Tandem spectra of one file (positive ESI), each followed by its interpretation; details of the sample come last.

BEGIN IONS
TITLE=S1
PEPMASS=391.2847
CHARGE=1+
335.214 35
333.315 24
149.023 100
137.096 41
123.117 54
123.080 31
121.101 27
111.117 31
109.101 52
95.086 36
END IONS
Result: Tentative composition C24H39O4+. (p = 0.85). Eluted at 1660 s.
Peaks: 149.023 C8H5O3+; 137.096 C9H13O+; 123.117 C9H15+; 123.080 C8H11O+; 121.101 C9H13+; 111.117 C8H15+; 109.101 C8H13+; 95.086 C7H11+

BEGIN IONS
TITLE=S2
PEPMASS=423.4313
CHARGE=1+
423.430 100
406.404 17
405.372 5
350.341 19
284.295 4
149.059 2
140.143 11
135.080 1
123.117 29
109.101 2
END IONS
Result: Tentatively N-(2,2,6,6-tetramethylpiperidin-4-yl)octadecanamide, CCCCCCCCCCCCCCCCCC(=O)NC1CC(C)(C)NC(C)(C)C1 or a related isomer (C27H54N2O, [M+H]+). (p = 0.52). Eluted at 1670 s.
Peaks: 423.430 precursor; 406.404 C27H52NO+ loss of NH3; 350.341 C23H44NO+ loss of C4H11N; 284.295 C18H38NO+; 140.143 C9H18N+; 135.080 C9H11O+; 123.117 C9H15+; 109.101 C8H13+
Possible structures for C27H54N2O [M+H]+ (probability): N-(2,2,6,6-tetramethylpiperidin-4-yl)octadecanamide, CCCCCCCCCCCCCCCCCC(=O)NC1CC(C)(C)NC(C)(C)C1 (0.37); other (0.63)

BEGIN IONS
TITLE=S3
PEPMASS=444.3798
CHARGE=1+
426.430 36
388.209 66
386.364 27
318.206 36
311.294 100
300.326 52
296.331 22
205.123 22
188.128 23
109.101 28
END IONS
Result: Small ions: 109.101 C8H13+. No formula scored well. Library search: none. Eluted at 1672 s.

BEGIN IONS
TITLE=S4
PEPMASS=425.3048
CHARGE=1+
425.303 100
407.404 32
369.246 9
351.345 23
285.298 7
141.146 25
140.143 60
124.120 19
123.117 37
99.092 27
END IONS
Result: Small ions: 140.143 C9H18N+, 123.117 C9H15+, 99.092 C5H11N2+. No formula scored well. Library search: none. Eluted at 1676 s.

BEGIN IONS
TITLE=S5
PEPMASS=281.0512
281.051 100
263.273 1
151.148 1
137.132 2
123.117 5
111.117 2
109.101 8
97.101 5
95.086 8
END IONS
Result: No formula scored well. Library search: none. Eluted at 1679 s.

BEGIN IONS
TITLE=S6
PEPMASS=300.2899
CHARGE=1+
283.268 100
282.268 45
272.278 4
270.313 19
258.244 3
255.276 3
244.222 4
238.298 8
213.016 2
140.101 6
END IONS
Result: Tentative composition C18H38NO2+. Much of the strong signal is not assigned to this ion. Eluted at 1684 s.

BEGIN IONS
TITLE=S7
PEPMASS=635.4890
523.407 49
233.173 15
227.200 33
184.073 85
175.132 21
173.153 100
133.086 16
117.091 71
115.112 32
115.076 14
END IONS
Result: Small ions: 115.076 C6H11O2+. No formula scored well. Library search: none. Eluted at 1686 s.

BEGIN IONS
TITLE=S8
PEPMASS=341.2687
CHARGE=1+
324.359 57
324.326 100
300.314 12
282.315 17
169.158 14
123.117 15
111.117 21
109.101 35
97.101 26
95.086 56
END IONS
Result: Small ions: 123.117 C9H15+, 111.117 C8H15+, 109.101 C8H13+, 97.101 C7H13+, 95.086 C7H11+. No formula scored well. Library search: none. Eluted at 1689 s.

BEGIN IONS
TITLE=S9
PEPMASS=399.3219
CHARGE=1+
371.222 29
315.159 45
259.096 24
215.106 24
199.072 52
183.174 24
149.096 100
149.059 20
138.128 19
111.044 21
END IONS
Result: Small ions: 138.128 C9H16N+. No formula scored well. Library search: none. Eluted at 1692 s.

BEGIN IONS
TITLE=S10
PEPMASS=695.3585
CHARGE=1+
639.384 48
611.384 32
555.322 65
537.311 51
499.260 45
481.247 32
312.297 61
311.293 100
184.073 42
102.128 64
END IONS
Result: Small ions: 102.128 C6H16N+. No formula scored well. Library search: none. Eluted at 1698 s.

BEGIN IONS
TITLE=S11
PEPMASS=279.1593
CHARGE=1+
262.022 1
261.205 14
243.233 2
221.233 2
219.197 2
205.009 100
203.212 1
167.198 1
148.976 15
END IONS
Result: The ion is C16H23O4+. This scan alone may not settle the call. Much of the strong signal is not assigned to this ion. Eluted at 1701 s.

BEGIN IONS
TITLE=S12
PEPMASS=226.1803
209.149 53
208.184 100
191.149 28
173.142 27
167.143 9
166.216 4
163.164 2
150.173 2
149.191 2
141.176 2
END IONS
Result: The ion is C13H24NO2+. This scan alone may not settle the call. Much of the strong signal is not assigned to this ion. Eluted at 1702 s.

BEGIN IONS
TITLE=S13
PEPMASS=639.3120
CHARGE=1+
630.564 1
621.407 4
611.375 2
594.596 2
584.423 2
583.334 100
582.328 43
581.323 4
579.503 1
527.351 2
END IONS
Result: Tentative composition C44H39N4O+. This scan alone may not settle the call. Much of the strong signal is not assigned to this ion. Eluted at 1704 s.

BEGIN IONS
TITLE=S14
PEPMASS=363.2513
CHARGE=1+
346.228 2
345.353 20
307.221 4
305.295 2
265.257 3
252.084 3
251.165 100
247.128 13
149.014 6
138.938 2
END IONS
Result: [M+Na]+ of C20H36O4, probably Bis(2-ethylhexyl), CCCCC(CC)COC(=O)C=CC(=O)OCC(CC)CCCC. Likely class: Fatty Acyls. This scan alone may not settle the call. (p = 0.71). Eluted at 1708 s.
Peaks: 251.165 C15H23O3+
Possible structures for C20H36O4 [M+Na]+ (probability): Bis(2-ethylhexyl), CCCCC(CC)COC(=O)C=CC(=O)OCC(CC)CCCC (0.71); 2-Butenedioic acid (2Z)-, dioctyl ester, CCCCCCCCOC(=O)C=CC(=O)OCCCCCCCC (0.06); bis(6-methylheptyl) (Z)-but-2-enedioate, CC(C)CCCCCOC(=O)C=CC(=O)OCCCCCC(C)C (0.03); other (0.20)

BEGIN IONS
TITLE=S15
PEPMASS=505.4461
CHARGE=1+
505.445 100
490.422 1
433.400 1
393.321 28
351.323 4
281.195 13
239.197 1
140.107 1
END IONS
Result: Tentative formulas, best first: C29H61O6+ (score 0.23, explains 67%). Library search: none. Eluted at 1708 s.

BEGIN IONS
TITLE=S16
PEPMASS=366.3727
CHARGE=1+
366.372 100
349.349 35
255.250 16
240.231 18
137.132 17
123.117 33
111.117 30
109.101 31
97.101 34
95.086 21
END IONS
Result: Likely formula C24H47NO ([M+H]+, ion C24H48NO+). (p = 0.88). Eluted at 1714 s.
Peaks: 366.372 precursor; 349.349 C24H45O+ loss of NH3; 240.231 C15H30NO+; 137.132 C10H17+; 123.117 C9H15+; 111.117 C8H15+; 109.101 C8H13+; 97.101 C7H13+; 95.086 C7H11+

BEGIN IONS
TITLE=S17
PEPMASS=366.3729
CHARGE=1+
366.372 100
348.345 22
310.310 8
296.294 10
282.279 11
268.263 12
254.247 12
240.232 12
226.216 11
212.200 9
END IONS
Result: The ion is C24H48NO+. (p = 1.00). Eluted at 1725 s.
Peaks: 366.372 precursor; 310.310 C20H40NO+ loss of C4H8; 296.294 C19H38NO+ loss of C5H10; 282.279 C18H36NO+ loss of C6H12; 268.263 C17H34NO+ loss of C7H14; 254.247 C16H32NO+; 240.232 C15H30NO+; 226.216 C14H28NO+; 212.200 C13H26NO+

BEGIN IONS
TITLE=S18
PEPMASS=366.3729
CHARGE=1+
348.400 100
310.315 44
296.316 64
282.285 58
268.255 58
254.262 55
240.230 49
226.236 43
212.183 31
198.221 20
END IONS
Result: Tentative composition C24H48NO+. Much of the strong signal is not assigned to this ion. Eluted at 1726 s.

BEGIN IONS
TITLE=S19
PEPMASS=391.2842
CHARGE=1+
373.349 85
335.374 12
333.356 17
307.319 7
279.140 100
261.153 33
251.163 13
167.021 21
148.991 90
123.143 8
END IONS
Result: Tentative composition C24H39O4+. Much of the strong signal is not assigned to this ion. Eluted at 1727 s.

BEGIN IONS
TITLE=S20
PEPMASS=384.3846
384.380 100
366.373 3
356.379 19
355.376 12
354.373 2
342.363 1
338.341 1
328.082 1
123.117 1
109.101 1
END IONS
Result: Mass differences fit H2O to 366.373, CH2O to 354.373. No formula scored well. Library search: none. Eluted at 1728 s.

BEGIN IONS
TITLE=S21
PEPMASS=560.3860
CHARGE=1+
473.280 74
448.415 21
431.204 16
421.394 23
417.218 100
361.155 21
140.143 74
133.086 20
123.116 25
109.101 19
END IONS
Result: Small ions: 140.143 C9H18N+, 123.116 C9H15+, 109.101 C8H13+. Tentative formulas, best first: C33H55NO4P+ (score 0.22, explains 69%). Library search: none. Eluted at 1732 s.

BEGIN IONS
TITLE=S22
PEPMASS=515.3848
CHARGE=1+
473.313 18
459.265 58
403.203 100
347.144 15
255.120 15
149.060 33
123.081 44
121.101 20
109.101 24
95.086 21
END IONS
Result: Small ions: 121.101 C9H13+, 109.101 C8H13+, 95.086 C7H11+. No formula scored well. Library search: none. Eluted at 1745 s.

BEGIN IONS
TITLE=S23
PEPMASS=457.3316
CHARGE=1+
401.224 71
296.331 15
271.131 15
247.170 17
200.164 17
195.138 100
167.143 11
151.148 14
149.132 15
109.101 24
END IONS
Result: Tentative composition C29H45O4+. This scan alone may not settle the call. (p = 0.62). Eluted at 1748 s.
Peaks: 271.131 C17H19O3+; 247.170 C16H23O2+; 195.138 C12H19O2+; 167.143 C11H19O+; 151.148 C11H19+; 149.132 C11H17+; 109.101 C8H13+

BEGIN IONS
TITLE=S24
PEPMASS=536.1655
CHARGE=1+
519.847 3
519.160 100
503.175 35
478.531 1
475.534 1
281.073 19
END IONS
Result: Reads as siloxane background ion. This scan alone may not settle the call. (p = 0.93). Eluted at 1757 s.

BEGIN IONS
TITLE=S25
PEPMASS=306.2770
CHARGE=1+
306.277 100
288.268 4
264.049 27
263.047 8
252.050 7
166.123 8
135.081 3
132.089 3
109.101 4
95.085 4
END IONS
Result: Tentative composition C18H37NNaO+. This ion alone may not settle the call. Eluted at 1760 s.

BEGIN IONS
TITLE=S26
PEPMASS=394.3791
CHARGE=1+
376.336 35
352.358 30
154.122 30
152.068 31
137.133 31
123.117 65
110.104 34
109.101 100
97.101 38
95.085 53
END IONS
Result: Small ions: 137.133 C10H17+, 123.117 C9H15+, 109.101 C8H13+, 97.101 C7H13+, 95.085 C7H11+. Tentative formulas, best first: C24H48N3O+ (score 0.21, explains 69%). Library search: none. Eluted at 1773 s.

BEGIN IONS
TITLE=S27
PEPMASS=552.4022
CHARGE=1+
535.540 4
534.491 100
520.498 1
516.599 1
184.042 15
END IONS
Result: Tentative composition C28H59NO7P+. Much of the strong signal is not assigned to this ion. Eluted at 1776 s.

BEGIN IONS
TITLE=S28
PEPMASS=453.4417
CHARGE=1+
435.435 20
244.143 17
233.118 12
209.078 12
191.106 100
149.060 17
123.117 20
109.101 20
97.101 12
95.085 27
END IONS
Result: Tentative composition C28H57N2O2+. This scan alone may not settle the call. Eluted at 1781 s.

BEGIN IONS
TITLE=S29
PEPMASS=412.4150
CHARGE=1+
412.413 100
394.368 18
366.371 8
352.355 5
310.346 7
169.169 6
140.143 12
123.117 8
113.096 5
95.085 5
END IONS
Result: The ion is C26H54NO2+. This scan alone may not settle the call. (p = 0.91). Eluted at 1782 s.
Peaks: 412.413 precursor; 366.371 C24H48NO+ loss of C2H6O; 352.355 C23H46NO+ loss of C3H8O; 310.346 C21H44N+; 123.117 C9H15+; 113.096 C7H13O+; 95.085 C7H11+

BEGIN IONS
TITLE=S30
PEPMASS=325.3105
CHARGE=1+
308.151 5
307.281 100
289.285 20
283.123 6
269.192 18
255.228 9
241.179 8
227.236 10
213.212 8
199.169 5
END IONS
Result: Tentative composition C21H41O2+. This scan alone may not settle the call. Much of the strong signal is not assigned to this ion. Eluted at 1786 s.

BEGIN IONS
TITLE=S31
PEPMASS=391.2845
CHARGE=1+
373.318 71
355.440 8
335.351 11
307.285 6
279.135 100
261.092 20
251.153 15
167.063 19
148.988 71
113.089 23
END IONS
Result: The ion is C24H39O4+. This scan alone may not settle the call. Much of the strong signal is not assigned to this ion. Eluted at 1793 s.

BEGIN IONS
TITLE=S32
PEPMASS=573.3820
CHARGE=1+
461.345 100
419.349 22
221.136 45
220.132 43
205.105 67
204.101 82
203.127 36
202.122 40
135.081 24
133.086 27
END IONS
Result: Small ions: 135.081 C9H11O+. No formula scored well. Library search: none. Eluted at 1800 s.

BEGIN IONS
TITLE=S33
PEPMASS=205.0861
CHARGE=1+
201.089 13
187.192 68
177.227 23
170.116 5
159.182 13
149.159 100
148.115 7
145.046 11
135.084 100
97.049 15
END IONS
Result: The ion is C12H13O3+. This scan alone may not settle the call. Much of the strong signal is not assigned to this ion. Eluted at 1804 s.

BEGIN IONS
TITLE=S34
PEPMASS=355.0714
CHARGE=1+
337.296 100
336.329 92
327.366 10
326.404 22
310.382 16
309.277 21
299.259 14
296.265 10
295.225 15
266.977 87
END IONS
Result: Reads as siloxane background ion. This scan alone may not settle the call. (p = 0.93). Eluted at 1810 s.

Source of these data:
Organism: Homo sapiens
Acquired on: LTQ Orbitrap Velos
Treatment: icMERS-CoV infection
Material: primary lung fibroblasts
Time: 36 h
Method: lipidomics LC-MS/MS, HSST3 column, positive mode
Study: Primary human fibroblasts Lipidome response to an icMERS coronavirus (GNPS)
